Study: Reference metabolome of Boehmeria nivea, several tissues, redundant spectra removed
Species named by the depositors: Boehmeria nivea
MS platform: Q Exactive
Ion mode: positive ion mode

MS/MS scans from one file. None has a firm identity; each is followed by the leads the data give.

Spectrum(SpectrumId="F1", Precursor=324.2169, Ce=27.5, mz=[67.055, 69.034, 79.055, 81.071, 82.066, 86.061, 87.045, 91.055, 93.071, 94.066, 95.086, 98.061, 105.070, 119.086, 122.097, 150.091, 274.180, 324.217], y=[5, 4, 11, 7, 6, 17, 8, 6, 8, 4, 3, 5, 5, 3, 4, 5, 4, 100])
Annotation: C18H30NO4+; most likely C18H29NO4 as [M+H]+. No structure assigned.
Assigned peaks: 324.217 C18H30NO4+ (precursor) | 274.180 C17H24NO2+ loss of CH6O2 | 150.091 C9H12NO+ | 122.097 C8H12N+ | 119.086 C9H11+ | 105.070 C8H9+ | 98.061 C5H8NO+ | 95.086 C7H11+ | 94.066 C6H8N+ | 93.071 C7H9+ | 91.055 C7H7+ | 87.045 C4H7O2+ | 86.061 C4H8NO+ | 82.066 C5H8N+ | 81.071 C6H9+ | 79.055 C6H7+ | 69.034 C4H5O+ | 67.055 C5H7+

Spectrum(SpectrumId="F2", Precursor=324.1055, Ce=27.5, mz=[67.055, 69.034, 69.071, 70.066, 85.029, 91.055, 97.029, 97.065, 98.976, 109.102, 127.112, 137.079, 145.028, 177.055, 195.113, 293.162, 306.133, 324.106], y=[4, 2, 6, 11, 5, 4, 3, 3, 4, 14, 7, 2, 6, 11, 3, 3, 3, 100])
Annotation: Fragments with one fitting formula: 127.112 C8H15O+, 109.102 C8H13+, 97.065 C6H9O+, 97.029 C5H5O2+, 91.055 C7H7+, 85.029 C4H5O2+, 69.034 C4H5O+. Commonly read as 91.055 (benzyl or tropylium), though other structures fit. Formula: undetermined. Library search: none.

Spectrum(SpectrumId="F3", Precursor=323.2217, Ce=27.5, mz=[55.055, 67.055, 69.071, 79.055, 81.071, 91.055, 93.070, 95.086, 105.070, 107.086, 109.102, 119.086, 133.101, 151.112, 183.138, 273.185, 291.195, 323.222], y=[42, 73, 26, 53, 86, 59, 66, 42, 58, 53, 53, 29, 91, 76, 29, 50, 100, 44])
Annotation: A weak lead: FA 18:4;O2 methyl ester, C19H30O4, [M+H]+.
Assigned peaks: 323.222 C19H31O4+ (precursor) | 291.195 C18H27O3+ loss of CH4O | 273.185 C18H25O2+ loss of CH6O2 | 183.138 C11H19O2+ | 151.112 C10H15O+ | 133.101 C10H13+ | 119.086 C9H11+ | 109.102 C8H13+ | 107.086 C8H11+ | 105.070 C8H9+ | 95.086 C7H11+ | 93.070 C7H9+ | 91.055 C7H7+ | 81.071 C6H9+ | 79.055 C6H7+ | 69.071 C5H9+ | 67.055 C5H7+ | 55.055 C4H7+

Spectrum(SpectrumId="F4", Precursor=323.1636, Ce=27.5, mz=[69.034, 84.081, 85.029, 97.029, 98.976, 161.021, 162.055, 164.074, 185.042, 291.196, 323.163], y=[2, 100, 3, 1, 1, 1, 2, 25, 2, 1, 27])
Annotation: Candidate ion formulas, none certain: C13H27N2O5S+ (score 0.78, explains 72%). If right, neutral C13H26N2O5S, [M+H]+. If C13H27N2O5S+: peaks explained: 164.074 C6H14NO2S+, 84.081 C5H10N+. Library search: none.

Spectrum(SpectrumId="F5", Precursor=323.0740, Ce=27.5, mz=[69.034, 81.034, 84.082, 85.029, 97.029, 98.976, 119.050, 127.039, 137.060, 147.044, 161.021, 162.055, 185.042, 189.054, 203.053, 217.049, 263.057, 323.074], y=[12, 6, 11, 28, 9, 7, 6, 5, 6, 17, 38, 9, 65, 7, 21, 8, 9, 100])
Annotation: Neutral losses: C6H10O5 to 161.021. Fragments with one fitting formula: 137.060 C8H9O2+, 127.039 C6H7O3+, 97.029 C5H5O2+, 85.029 C4H5O2+, 84.082 C5H10N+. Commonly read as 84.082 (lysine or pipecolate immonium), though other structures fit. Formula: undetermined. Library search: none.

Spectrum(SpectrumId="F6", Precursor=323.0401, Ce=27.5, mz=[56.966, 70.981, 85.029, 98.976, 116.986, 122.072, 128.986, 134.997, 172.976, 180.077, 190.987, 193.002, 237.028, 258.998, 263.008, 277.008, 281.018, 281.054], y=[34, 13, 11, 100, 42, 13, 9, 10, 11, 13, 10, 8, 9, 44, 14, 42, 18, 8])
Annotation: Fragments with one fitting formula: 122.072 C6H8N3+, 85.029 C4H5O2+. Formula: undetermined. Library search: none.

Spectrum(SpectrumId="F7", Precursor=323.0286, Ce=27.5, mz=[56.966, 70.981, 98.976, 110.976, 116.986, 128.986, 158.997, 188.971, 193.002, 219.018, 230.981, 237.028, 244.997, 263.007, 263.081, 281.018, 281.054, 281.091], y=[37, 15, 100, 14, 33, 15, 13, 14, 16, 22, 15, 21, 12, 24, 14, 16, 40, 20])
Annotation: Likely calcium adduct ion: CaC9H15O10+.

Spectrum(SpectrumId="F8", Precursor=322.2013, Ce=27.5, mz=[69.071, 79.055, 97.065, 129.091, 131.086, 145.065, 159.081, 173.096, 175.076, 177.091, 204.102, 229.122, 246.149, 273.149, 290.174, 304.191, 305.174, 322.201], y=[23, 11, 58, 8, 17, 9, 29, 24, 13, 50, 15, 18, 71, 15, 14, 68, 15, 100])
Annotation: C18H28NO4+; most likely C18H27NO4 as [M+H]+. No structure assigned.
Assigned peaks: 322.201 C18H28NO4+ (precursor) | 273.149 C17H21O3+ loss of CH7NO | 246.149 C15H20NO2+ loss of C3H8O2 | 229.122 C15H17O2+ loss of C3H11NO2 | 204.102 C12H14NO2+ | 177.091 C11H13O2+ | 175.076 C11H11O2+ | 173.096 C12H13O+ | 159.081 C11H11O+ | 145.065 C10H9O+ | 131.086 C10H11+ | 129.091 C7H13O2+ | 97.065 C6H9O+ | 79.055 C6H7+ | 69.071 C5H9+

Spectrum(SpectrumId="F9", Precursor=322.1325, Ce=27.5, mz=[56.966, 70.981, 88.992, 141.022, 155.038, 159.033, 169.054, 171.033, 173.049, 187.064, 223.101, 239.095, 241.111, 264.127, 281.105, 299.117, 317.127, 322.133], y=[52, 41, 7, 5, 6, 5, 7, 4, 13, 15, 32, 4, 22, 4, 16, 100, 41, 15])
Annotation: Likely calcium adduct ion: CaC15H24NO4+.

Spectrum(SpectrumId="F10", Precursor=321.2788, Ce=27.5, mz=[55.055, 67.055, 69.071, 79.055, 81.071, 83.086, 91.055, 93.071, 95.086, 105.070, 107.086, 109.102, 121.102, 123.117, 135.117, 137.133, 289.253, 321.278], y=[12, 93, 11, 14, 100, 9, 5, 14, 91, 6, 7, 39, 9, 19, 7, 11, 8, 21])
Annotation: A weak lead: FA 20:2;O methyl ester, C21H38O3, [M+H-H2O]+.
Assigned peaks: 321.278 C21H37O2+ (precursor) | 289.253 C20H33O+ loss of CH4O | 137.133 C10H17+ | 135.117 C10H15+ | 123.117 C9H15+ | 121.102 C9H13+ | 109.102 C8H13+ | 107.086 C8H11+ | 105.070 C8H9+ | 95.086 C7H11+ | 93.071 C7H9+ | 91.055 C7H7+ | 83.086 C6H11+ | 81.071 C6H9+ | 79.055 C6H7+ | 69.071 C5H9+ | 67.055 C5H7+ | 55.055 C4H7+

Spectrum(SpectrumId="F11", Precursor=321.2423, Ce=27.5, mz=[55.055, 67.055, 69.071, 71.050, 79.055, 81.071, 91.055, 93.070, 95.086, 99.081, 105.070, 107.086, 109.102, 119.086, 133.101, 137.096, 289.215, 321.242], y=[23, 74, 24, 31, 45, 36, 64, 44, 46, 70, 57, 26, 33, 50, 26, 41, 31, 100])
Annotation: C20H33O3+; most likely C20H32O3 as [M+H]+. No structure assigned.
Assigned peaks: 321.242 C20H33O3+ (precursor) | 137.096 C9H13O+ | 133.101 C10H13+ | 119.086 C9H11+ | 109.102 C8H13+ | 107.086 C8H11+ | 105.070 C8H9+ | 99.081 C6H11O+ | 95.086 C7H11+ | 93.070 C7H9+ | 91.055 C7H7+ | 81.071 C6H9+ | 79.055 C6H7+ | 71.050 C4H7O+ | 69.071 C5H9+ | 67.055 C5H7+ | 55.055 C4H7+

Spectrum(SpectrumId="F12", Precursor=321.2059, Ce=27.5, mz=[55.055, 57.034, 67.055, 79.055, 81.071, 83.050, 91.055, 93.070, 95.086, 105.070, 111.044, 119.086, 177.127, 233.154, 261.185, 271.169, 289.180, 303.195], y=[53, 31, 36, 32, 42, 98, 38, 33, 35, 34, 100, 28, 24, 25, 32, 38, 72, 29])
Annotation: A weak lead: FA 18:5;O2 methyl ester, C19H28O4, [M+H]+.
Assigned peaks: 289.180 C18H25O3+ loss of CH4O | 261.185 C17H25O2+ loss of C2H4O2 | 233.154 C15H21O2+ loss of C4H8O2 | 119.086 C9H11+ | 111.044 C6H7O2+ | 105.070 C8H9+ | 95.086 C7H11+ | 93.070 C7H9+ | 91.055 C7H7+ | 83.050 C5H7O+ | 81.071 C6H9+ | 79.055 C6H7+ | 67.055 C5H7+ | 57.034 C3H5O+ | 55.055 C4H7+

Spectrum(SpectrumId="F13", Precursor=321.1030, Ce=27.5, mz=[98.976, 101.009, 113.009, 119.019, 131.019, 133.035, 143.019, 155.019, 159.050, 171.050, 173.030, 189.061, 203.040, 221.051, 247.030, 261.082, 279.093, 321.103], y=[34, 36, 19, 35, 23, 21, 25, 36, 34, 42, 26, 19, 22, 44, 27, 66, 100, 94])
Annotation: Neutral losses: C2H2O to 279.093, C2H4O2 to 261.082, C5H8O4 to 189.061, C6H10O5 to 159.050. Formula: undetermined. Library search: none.

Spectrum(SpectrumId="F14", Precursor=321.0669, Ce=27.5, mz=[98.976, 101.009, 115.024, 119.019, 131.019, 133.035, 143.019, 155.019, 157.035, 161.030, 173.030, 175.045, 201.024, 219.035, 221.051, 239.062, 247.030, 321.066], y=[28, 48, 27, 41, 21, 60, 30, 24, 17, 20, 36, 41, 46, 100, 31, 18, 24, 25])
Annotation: Formula: undetermined. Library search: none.

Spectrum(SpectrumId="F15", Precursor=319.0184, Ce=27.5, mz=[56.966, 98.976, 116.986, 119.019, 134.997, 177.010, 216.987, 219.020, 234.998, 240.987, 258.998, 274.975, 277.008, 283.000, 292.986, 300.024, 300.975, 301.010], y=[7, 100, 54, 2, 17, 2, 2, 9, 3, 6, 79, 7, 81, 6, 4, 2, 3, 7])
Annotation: Likely calcium adduct ion: CaC13H13NO4S+.

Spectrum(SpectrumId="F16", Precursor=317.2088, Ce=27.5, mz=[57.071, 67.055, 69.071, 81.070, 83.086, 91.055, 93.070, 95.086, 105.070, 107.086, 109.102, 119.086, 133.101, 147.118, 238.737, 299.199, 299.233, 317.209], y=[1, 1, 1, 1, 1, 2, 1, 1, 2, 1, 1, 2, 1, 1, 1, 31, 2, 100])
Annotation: C18H30NaO3+; most likely C18H30O3 as [M+Na]+. No structure assigned.
Assigned peaks: 317.209 C18H30NaO3+ (precursor) | 299.199 C18H28NaO2+ loss of H2O | 133.101 C10H13+ | 119.086 C9H11+ | 105.070 C8H9+ | 95.086 C7H11+ | 91.055 C7H7+ | 67.055 C5H7+

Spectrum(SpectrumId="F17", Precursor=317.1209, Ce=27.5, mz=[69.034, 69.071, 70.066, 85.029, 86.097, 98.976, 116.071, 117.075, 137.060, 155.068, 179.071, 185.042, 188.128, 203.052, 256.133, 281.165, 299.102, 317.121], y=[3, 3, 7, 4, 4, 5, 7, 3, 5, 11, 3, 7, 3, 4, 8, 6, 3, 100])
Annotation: Neutral losses: C6H10O5 to 155.068. Fragments with one fitting formula: 116.071 C5H10NO2+, 86.097 C5H12N+, 85.029 C4H5O2+, 70.066 C4H8N+. Commonly read as 86.097 (leucine or isoleucine immonium), 70.066 (proline immonium), though other structures fit. Formula: undetermined. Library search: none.

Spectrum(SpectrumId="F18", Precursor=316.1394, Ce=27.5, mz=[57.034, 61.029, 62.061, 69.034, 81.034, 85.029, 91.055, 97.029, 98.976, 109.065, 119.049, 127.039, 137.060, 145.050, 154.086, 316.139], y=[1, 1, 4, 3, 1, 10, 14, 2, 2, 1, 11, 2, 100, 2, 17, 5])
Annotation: Tentatively NCCc1ccc(O)c(OC2OC(CO)C(O)C(O)C2O)c1 or a related isomer (C14H21NO7, [M+H]+). Likely class: Organooxygen compounds.
Ranked candidates for C14H21NO7 [M+H]+: NCCc1ccc(O)c(OC2OC(CO)C(O)C(O)C2O)c1: 0.34 | something else: 0.66
Assigned peaks: 316.139 C14H22NO7+ (precursor) | 154.086 C8H12NO2+ | 137.060 C8H9O2+ | 119.049 C8H7O+ | 91.055 C7H7+ | 85.029 C4H5O2+

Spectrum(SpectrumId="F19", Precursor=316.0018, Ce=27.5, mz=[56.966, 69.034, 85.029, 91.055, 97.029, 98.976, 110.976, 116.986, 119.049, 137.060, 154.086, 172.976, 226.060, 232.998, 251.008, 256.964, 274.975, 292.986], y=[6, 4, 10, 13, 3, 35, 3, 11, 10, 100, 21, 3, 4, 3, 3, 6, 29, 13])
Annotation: Fragments with one fitting formula: 91.055 C7H7+, 85.029 C4H5O2+. Formula: undetermined. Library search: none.

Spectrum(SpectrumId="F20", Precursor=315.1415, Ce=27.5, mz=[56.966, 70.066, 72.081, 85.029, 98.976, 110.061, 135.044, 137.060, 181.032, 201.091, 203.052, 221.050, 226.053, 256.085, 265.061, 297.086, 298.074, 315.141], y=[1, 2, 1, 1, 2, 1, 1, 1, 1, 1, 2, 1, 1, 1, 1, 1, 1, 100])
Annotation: Fragments with one fitting formula: 110.061 C6H8NO+, 85.029 C4H5O2+, 72.081 C4H10N+. Formula: undetermined. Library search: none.

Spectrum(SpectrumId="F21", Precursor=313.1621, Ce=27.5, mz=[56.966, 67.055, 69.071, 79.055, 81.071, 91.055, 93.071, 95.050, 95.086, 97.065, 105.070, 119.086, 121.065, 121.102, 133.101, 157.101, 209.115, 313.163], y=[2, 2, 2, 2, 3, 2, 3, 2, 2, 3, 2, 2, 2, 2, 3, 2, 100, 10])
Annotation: Ion formula probably C14H26NaO6+.
Assigned peaks: 313.163 C14H26NaO6+ (precursor) | 209.115 C10H18NaO3+

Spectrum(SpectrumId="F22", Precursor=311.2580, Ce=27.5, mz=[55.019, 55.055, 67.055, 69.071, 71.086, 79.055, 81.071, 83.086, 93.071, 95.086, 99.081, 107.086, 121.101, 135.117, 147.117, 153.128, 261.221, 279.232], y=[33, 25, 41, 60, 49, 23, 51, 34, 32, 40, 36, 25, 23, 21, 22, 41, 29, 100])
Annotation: A weak lead: FA 18:2;O methyl ester, C19H34O3, [M+H]+.
Assigned peaks: 279.232 C18H31O2+ loss of CH4O | 261.221 C18H29O+ loss of CH6O2 | 153.128 C10H17O+ | 147.117 C11H15+ | 135.117 C10H15+ | 121.101 C9H13+ | 107.086 C8H11+ | 99.081 C6H11O+ | 95.086 C7H11+ | 93.071 C7H9+ | 83.086 C6H11+ | 81.071 C6H9+ | 79.055 C6H7+ | 71.086 C5H11+ | 69.071 C5H9+ | 67.055 C5H7+ | 55.055 C4H7+ | 55.019 C3H3O+

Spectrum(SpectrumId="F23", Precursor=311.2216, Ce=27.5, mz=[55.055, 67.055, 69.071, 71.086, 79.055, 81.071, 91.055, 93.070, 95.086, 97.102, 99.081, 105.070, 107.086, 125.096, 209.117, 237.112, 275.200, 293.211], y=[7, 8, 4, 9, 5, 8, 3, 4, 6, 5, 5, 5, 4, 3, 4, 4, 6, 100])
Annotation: Ion formula C18H31O4+; adduct and structure open.

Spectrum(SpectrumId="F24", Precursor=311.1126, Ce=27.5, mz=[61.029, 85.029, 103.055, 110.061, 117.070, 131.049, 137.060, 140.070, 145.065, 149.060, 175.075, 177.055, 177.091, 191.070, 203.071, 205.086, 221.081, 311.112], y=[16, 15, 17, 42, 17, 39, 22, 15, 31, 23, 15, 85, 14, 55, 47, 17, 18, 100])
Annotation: Neutral losses: C6H10O5 to 149.060, C6H12O6 to 131.049. Fragments with one fitting formula: 117.070 C9H9+, 110.061 C6H8NO+, 103.055 C8H7+. Formula: undetermined. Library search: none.

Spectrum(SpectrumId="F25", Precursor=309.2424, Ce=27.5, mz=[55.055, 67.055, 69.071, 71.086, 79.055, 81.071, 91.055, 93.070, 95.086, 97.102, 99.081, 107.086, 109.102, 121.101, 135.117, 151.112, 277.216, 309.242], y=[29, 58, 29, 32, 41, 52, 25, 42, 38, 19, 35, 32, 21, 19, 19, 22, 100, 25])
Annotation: A weak lead: FA 18:3;O methyl ester, C19H32O3, [M+H]+.
Assigned peaks: 309.242 C19H33O3+ (precursor) | 277.216 C18H29O2+ loss of CH4O | 151.112 C10H15O+ | 135.117 C10H15+ | 121.101 C9H13+ | 109.102 C8H13+ | 107.086 C8H11+ | 99.081 C6H11O+ | 97.102 C7H13+ | 95.086 C7H11+ | 93.070 C7H9+ | 91.055 C7H7+ | 81.071 C6H9+ | 79.055 C6H7+ | 71.086 C5H11+ | 69.071 C5H9+ | 67.055 C5H7+ | 55.055 C4H7+
